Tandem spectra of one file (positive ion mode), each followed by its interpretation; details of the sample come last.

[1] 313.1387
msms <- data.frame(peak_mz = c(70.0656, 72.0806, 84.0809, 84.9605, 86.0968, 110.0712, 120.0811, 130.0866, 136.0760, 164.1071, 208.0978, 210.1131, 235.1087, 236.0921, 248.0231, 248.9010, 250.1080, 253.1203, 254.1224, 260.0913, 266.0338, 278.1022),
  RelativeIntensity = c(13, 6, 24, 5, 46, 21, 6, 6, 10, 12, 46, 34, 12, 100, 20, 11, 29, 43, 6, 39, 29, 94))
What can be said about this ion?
Ion formula probably C14H21N2O6+. Estimated probability 0.76. tR 139 s.
Assigned peaks: 70.0656 C4H8N+; 72.0806 C4H10N+; 84.0809 C5H10N+; 86.0968 C5H12N+; 120.0811 C8H10N+; 130.0866 C6H12NO2+; 136.0760 C8H10NO+; 164.1071 C10H14NO+; 208.0978 C11H14NO3+; 210.1131 C11H16NO3+; 235.1087 C12H15N2O3+; 236.0921 C12H14NO4+; 250.1080 C13H16NO4+; 260.0913 C14H14NO4+; 278.1022 C14H16NO5+

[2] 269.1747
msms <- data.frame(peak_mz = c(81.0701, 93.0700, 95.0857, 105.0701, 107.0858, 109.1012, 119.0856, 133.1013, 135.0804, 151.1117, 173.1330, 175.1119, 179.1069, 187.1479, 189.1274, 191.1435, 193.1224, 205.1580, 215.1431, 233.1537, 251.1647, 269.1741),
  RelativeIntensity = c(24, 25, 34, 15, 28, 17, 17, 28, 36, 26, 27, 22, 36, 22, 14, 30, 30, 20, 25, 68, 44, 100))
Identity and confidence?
Mass differences fit H2O to 251.1647, 2 H2O to 233.1537, 3 H2O to 215.1431, CH2O2 + H2O to 205.1580. By mass alone: 151.1117 C10H15O+, 135.0804 C9H11O+, 133.1013 C10H13+, 119.0856 C9H11+, 109.1012 C8H13+, 107.0858 C8H11+, 105.0701 C8H9+, 95.0857 C7H11+, 93.0700 C7H9+, 81.0701 C6H9+. tR 139 s.

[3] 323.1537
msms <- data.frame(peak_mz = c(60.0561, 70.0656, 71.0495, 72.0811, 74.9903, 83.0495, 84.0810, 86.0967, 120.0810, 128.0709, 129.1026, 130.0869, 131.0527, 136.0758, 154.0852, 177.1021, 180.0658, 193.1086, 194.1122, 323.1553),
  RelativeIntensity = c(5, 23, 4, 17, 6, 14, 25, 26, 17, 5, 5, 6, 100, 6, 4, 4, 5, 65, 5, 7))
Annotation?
By mass alone: 136.0758 C8H10NO+, 130.0869 C6H12NO2+, 120.0810 C8H10N+, 86.0967 C5H12N+, 84.0810 C5H10N+, 83.0495 C5H7O+, 72.0811 C4H10N+, 70.0656 C4H8N+. Commonly read as 120.0810 (phenylalanine immonium), 86.0967 (leucine or isoleucine immonium), 84.0810 (lysine or pipecolate immonium), though other structures fit. Formula candidates: C15H23N4O2S+, score 0.38. tR 140 s.

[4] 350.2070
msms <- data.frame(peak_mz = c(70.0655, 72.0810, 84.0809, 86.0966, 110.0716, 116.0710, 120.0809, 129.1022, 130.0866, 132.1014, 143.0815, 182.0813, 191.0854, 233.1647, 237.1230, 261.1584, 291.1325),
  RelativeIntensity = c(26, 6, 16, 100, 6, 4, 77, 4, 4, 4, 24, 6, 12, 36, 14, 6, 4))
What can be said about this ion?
[M+H]+ of C18H27N3O4; a weak lead is Leu-Ala-Phe, CC(C)CC(N)C(=O)NC(C)C(=O)NC(Cc1ccccc1)C(=O)O or something close to it. Estimated probability 0.52. tR 140 s.
Assigned peaks: 70.0655 C4H8N+; 72.0810 C4H10N+; 84.0809 C5H10N+; 86.0966 C5H12N+; 110.0716 C5H8N3+; 116.0710 C5H10NO2+; 120.0809 C8H10N+; 129.1022 C6H13N2O+; 130.0866 C6H12NO2+; 132.1014 C6H14NO2+; 143.0815 C6H11N2O2+; 182.0813 C9H12NO3+; 191.0854 C15H11+; 233.1647 C14H21N2O+; 237.1230 C12H17N2O3+

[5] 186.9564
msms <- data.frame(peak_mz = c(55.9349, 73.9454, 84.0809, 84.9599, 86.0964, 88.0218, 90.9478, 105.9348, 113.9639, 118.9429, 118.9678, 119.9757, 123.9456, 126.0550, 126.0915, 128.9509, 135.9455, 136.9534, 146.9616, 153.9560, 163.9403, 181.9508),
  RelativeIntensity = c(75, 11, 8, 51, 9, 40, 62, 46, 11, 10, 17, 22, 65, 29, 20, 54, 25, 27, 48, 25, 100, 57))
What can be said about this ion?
Reads as inorganic or metal-containing ion. Estimated probability 0.80. tR 142 s.

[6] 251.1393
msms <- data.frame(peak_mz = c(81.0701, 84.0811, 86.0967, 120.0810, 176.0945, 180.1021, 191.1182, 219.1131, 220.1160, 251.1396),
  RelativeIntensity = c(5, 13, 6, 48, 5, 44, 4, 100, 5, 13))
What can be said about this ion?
Ion formula probably C13H19N2O3+. Estimated probability 0.55. tR 143 s.
Assigned peaks: 81.0701 C6H9+; 84.0811 C5H10N+; 86.0967 C5H12N+; 120.0810 C8H10N+; 180.1021 C10H14NO2+; 191.1182 C11H15N2O+; 219.1131 C12H15N2O2+; 251.1396 C13H19N2O3+ precursor
Candidates for C13H18N2O3 [M+H]+, with the chance of each: 10% COC(=O)C(Cc1ccccc1)NC(=O)C(C)N; 6% methyl 2-(ethylcarbamoylamino)-3-phenylpropanoate, CCNC(=O)NC(Cc1ccccc1)C(=O)OC; 84% something else

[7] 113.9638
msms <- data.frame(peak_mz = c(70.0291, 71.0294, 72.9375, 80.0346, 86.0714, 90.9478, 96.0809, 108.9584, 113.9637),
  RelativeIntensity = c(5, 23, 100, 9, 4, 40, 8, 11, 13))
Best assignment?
Probably not a sample metabolite as such: iron adduct ion, FeC2H4NO+. Estimated probability 0.97. tR 143 s.

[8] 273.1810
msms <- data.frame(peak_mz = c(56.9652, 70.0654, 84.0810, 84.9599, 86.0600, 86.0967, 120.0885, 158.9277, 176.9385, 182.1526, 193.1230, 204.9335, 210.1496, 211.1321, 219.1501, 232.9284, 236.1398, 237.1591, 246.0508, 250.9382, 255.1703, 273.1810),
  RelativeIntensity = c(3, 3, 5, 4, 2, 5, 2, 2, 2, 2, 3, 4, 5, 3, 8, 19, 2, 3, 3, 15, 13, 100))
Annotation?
Ion formula probably C13H25N2O4+. This scan alone may not settle the call. tR 144 s.

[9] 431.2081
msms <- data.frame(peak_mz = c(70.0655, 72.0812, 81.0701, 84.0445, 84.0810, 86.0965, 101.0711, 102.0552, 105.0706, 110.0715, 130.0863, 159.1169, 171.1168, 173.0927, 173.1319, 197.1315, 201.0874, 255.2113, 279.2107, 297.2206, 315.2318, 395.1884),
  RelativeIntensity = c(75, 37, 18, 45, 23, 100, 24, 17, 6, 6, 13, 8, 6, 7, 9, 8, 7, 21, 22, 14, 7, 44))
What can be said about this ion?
Mass differences fit 2 H2O to 395.1884. Formula candidates: C25H27N4O3+, score 0.71. Top candidate: [M+H]+ of C25H26N4O3. Assuming C25H27N4O3+: fragment formulas: 395.1884 C25H23N4O+, 173.1319 C13H17+, 173.0927 C7H13N2O3+, 171.1168 C13H15+, 159.1169 C12H15+, 130.0863 C6H12NO2+, 110.0715 C5H8N3+, 105.0706 C8H9+, 102.0552 C4H8NO2+, 101.0711 C4H9N2O+, 86.0965 C5H12N+, 84.0810 C5H10N+, 84.0445 C4H6NO+, 81.0701 C6H9+, 72.0812 C4H10N+, 70.0655 C4H8N+. tR 144 s.

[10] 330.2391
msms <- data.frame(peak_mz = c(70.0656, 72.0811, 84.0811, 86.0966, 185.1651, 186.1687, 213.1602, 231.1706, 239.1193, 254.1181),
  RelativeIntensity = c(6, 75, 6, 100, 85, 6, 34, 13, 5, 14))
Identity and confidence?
C16H32N3O4+; most likely C16H31N3O4 as [M+H]+. No structure assigned. Class: Polypeptides. Estimated probability 1.00. tR 145 s.
Assigned peaks: 70.0656 C4H8N+; 72.0811 C4H10N+; 84.0811 C5H10N+; 86.0966 C5H12N+; 185.1651 C10H21N2O+; 213.1602 C11H21N2O2+; 231.1706 C11H23N2O3+
Candidates for C16H31N3O4 [M+H]+, with the chance of each: 11% Leu-Val-Val, CC(C)CC(N)C(=O)NC(C(=O)NC(C(=O)O)C(C)C)C(C)C; 5% Ile-Val-Val, CCC(C)C(N)C(=O)NC(C(=O)NC(C(=O)O)C(C)C)C(C)C; 5% Val-Ile-Val, CCC(C)C(NC(=O)C(N)C(C)C)C(=O)NC(C(=O)O)C(C)C; 3% Val-Leu-Val, CC(C)CC(NC(=O)C(N)C(C)C)C(=O)NC(C(=O)O)C(C)C; 76% something else

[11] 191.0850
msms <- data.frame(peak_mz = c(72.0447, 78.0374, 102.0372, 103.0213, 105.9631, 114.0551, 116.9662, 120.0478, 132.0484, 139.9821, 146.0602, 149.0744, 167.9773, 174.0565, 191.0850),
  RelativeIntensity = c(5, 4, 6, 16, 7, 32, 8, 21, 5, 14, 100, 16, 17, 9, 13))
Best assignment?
C7H15N2O2S+; most likely C7H14N2O2S as [M+H]+. No structure assigned. Much of the strong signal is not assigned to this ion. tR 146 s.

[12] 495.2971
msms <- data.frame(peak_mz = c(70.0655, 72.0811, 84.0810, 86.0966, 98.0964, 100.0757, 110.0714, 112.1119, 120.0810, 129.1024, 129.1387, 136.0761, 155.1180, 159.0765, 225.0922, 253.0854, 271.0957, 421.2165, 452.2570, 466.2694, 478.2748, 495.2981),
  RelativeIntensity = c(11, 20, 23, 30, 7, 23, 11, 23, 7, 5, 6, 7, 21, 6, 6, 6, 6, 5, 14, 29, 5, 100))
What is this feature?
C28H39N4O4+; most likely C28H38N4O4 as [M+H]+. No structure assigned. Estimated probability 0.82. tR 146 s.
Assigned peaks: 70.0655 C4H8N+; 72.0811 C4H10N+; 84.0810 C5H10N+; 86.0966 C5H12N+; 98.0964 C6H12N+; 100.0757 C5H10NO+; 110.0714 C5H8N3+; 112.1119 C7H14N+; 120.0810 C8H10N+; 129.1024 C6H13N2O+; 129.1387 C7H17N2+; 136.0761 C8H10NO+; 155.1180 C8H15N2O+; 159.0765 C6H11N2O3+; 225.0922 C15H13O2+; 253.0854 C16H13O3+; 271.0957 C16H15O4+; 466.2694 C27H36N3O4+; 495.2981 C28H39N4O4+ precursor
Candidates for C28H38N4O4 [M+H]+, with the chance of each: 17% O=C1CC2NCCCNCCCCN(CCCN1)C(=O)CCc1ccc(O)c(c1)Oc1ccc2cc1 (in silico); 83% something else

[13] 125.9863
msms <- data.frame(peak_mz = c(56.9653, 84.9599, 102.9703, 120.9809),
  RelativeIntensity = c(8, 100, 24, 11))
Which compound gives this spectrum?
Probably not a sample metabolite as such: calcium adduct ion, CaC3H4NO2+. Estimated probability 0.65. tR 149 s.

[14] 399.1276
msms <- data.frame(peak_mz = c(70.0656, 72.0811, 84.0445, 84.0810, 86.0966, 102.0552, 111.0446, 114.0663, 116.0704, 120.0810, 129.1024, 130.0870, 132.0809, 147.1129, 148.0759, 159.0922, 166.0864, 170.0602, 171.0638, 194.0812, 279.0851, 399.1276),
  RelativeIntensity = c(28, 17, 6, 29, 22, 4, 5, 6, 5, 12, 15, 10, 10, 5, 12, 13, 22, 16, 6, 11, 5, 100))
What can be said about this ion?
Likely Riboflavin, Cc1cc2nc3c(=O)[nH]c(=O)nc-3n(CC(O)C(O)C(O)CO)c2cc1C (C17H20N4O6, [M+Na]+). This scan alone may not settle the call. Estimated probability 0.77. tR 149 s.
Assigned peaks: 70.0656 C4H8N+; 72.0811 C4H10N+; 84.0445 C4H6NO+; 84.0810 C5H10N+; 86.0966 C5H12N+; 102.0552 C4H8NO2+; 111.0446 C6H7O2+; 114.0663 C4H8N3O+; 116.0704 C5H10NO2+; 120.0810 C8H10N+; 129.1024 C6H13N2O+; 130.0870 C6H12NO2+; 132.0809 C9H10N+; 147.1129 C6H15N2O2+; 148.0759 C9H10NO+; 159.0922 C10H11N2+; 166.0864 C9H12NO2+; 170.0602 C11H8NO+; 194.0812 C10H12NO3+; 399.1276 C17H20N4NaO6+ precursor
Candidates for C17H20N4O6 [M+Na]+, with the chance of each: 77% Riboflavin, Cc1cc2nc3c(=O)[nH]c(=O)nc-3n(CC(O)C(O)C(O)CO)c2cc1C; 23% something else

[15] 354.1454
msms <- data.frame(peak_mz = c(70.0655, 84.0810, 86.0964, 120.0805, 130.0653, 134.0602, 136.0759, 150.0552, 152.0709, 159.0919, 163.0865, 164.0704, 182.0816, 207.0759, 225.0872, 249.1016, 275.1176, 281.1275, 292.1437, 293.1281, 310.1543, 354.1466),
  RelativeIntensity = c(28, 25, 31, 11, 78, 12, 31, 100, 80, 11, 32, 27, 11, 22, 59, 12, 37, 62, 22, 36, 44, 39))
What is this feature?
C19H20N3O4+; most likely C19H19N3O4 as [M+H]+. No structure assigned. Estimated probability 0.87. tR 150 s.
Assigned peaks: 70.0655 C4H8N+; 84.0810 C5H10N+; 86.0964 C5H12N+; 120.0805 C8H10N+; 130.0653 C9H8N+; 134.0602 C8H8NO+; 136.0759 C8H10NO+; 150.0552 C8H8NO2+; 152.0709 C8H10NO2+; 159.0919 C10H11N2+; 163.0865 C9H11N2O+; 164.0704 C9H10NO2+; 182.0816 C9H12NO3+; 207.0759 C10H11N2O3+; 225.0872 C10H13N2O4+; 249.1016 C16H13N2O+; 275.1176 C18H15N2O+; 281.1275 C17H17N2O2+; 292.1437 C18H18N3O+; 293.1281 C18H17N2O2+; 310.1543 C18H20N3O2+; 354.1466 C19H20N3O4+ precursor
Candidates for C19H19N3O4 [M+H]+, with the chance of each: 46% Cc1ncc(CO)c(C2NC(C(=O)O)Cc3c2[nH]c2ccccc32)c1O; 9% Cc1ncc(CO)c(C=NC(Cc2c[nH]c3ccccc23)C(=O)O)c1O; 3% O=C(O)C1=CC(=CC=NC(Cc2c[nH]c3ccccc23)C(=O)O)CCN1; 42% something else

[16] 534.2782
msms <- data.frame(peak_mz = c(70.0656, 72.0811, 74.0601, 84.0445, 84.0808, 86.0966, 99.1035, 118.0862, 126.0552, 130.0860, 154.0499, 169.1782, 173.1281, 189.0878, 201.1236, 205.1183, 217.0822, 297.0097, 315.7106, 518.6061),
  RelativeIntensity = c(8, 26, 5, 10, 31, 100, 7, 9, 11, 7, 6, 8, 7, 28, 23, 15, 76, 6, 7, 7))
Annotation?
By mass alone: 154.0499 C7H8NO3+, 126.0552 C6H8NO2+, 118.0862 C5H12NO2+, 86.0966 C5H12N+, 84.0808 C5H10N+, 84.0445 C4H6NO+, 74.0601 C3H8NO+, 72.0811 C4H10N+, 70.0656 C4H8N+. Commonly read as 86.0966 (leucine or isoleucine immonium), 84.0808 (lysine or pipecolate immonium), though other structures fit. tR 150 s.

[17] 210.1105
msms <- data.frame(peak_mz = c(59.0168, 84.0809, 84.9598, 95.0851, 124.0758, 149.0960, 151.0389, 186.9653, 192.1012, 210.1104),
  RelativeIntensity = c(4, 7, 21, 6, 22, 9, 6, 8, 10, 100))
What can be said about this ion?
Mass differences fit H2O to 192.1012. By mass alone: 149.0960 C10H13O+, 95.0851 C7H11+, 84.0809 C5H10N+. Commonly read as 84.0809 (lysine or pipecolate immonium), though other structures fit. tR 151 s.

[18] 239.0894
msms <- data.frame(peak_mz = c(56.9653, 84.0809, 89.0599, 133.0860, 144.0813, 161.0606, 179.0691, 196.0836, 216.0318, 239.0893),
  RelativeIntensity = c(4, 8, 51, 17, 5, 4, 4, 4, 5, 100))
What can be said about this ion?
By mass alone: 144.0813 C10H10N+, 133.0860 C6H13O3+, 89.0599 C4H9O2+, 84.0809 C5H10N+. Commonly read as 133.0860 (polyethylene glycol unit), 89.0599 (polyethylene glycol unit), 84.0809 (lysine or pipecolate immonium), though other structures fit. tR 152 s.

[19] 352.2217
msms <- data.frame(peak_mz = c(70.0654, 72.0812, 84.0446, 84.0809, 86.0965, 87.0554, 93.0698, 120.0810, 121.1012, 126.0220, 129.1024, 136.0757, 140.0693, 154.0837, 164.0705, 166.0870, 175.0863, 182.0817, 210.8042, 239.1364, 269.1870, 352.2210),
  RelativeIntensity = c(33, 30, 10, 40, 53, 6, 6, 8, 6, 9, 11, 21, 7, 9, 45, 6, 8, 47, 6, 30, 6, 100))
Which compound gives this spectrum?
Ion formula probably C16H31N3NaO4+. This scan alone may not settle the call. Estimated probability 0.69. tR 152 s.
Assigned peaks: 70.0654 C4H8N+; 72.0812 C4H10N+; 84.0446 C4H6NO+; 84.0809 C5H10N+; 86.0965 C5H12N+; 87.0554 C3H7N2O+; 93.0698 C7H9+; 120.0810 C8H10N+; 121.1012 C9H13+; 129.1024 C6H13N2O+; 136.0757 C8H10NO+; 140.0693 C5H11NNaO2+; 154.0837 C6H13NNaO2+; 164.0705 C9H10NO2+; 166.0870 C9H12NO2+; 175.0863 C10H11N2O+; 182.0817 C9H12NO3+; 239.1364 C10H20N2NaO3+; 269.1870 C14H25N2O3+; 352.2210 C16H31N3NaO4+ precursor

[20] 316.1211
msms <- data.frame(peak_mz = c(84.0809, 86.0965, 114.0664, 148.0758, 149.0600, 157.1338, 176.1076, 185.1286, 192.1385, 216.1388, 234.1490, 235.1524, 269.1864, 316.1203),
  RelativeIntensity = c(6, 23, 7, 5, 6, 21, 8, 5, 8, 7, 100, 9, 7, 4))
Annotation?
Ion formula probably C14H22NO5S+. Estimated probability 0.58. tR 153 s.
Assigned peaks: 84.0809 C5H10N+; 86.0965 C5H12N+; 148.0758 C9H10NO+; 149.0600 C9H9O2+; 176.1076 C11H14NO+; 192.1385 C12H18NO+; 216.1388 C14H18NO+; 234.1490 C14H20NO2+; 316.1203 C14H22NO5S+ precursor

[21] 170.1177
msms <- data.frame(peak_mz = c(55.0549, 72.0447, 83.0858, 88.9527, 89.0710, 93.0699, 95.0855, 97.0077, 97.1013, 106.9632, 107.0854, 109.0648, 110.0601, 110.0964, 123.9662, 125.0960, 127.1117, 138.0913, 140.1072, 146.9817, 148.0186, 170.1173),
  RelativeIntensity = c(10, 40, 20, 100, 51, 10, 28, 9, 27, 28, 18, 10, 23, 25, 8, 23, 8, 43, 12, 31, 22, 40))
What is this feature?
Ion formula probably C9H16NO2+. Estimated probability 0.77. tR 153 s.
Assigned peaks: 55.0549 C4H7+; 72.0447 C3H6NO+; 83.0858 C6H11+; 93.0699 C7H9+; 95.0855 C7H11+; 97.1013 C7H13+; 107.0854 C8H11+; 109.0648 C7H9O+; 110.0601 C6H8NO+; 110.0964 C7H12N+; 125.0960 C8H13O+; 127.1117 C8H15O+; 138.0913 C8H12NO+; 140.1072 C8H14NO+; 170.1173 C9H16NO2+ precursor

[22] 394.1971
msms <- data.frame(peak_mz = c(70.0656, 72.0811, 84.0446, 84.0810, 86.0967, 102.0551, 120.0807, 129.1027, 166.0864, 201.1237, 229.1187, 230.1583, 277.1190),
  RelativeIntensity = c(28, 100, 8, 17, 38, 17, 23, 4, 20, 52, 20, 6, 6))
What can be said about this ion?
[M+H]+ of C19H27N3O6; a weak lead is Val-Glu-Phe, CC(C)C(N)C(=O)NC(CCC(=O)O)C(=O)NC(Cc1ccccc1)C(=O)O or something close to it. Class: Carboxylic acids and derivatives. Estimated probability 0.70. tR 154 s.
Assigned peaks: 70.0656 C4H8N+; 72.0811 C4H10N+; 84.0446 C4H6NO+; 84.0810 C5H10N+; 86.0967 C5H12N+; 102.0551 C4H8NO2+; 120.0807 C8H10N+; 129.1027 C6H13N2O+; 166.0864 C9H12NO2+; 201.1237 C9H17N2O3+; 229.1187 C10H17N2O4+; 277.1190 C14H17N2O4+
Candidates for C19H27N3O6 [M+H]+, with the chance of each: 70% Val-Glu-Phe, CC(C)C(N)C(=O)NC(CCC(=O)O)C(=O)NC(Cc1ccccc1)C(=O)O; 30% something else
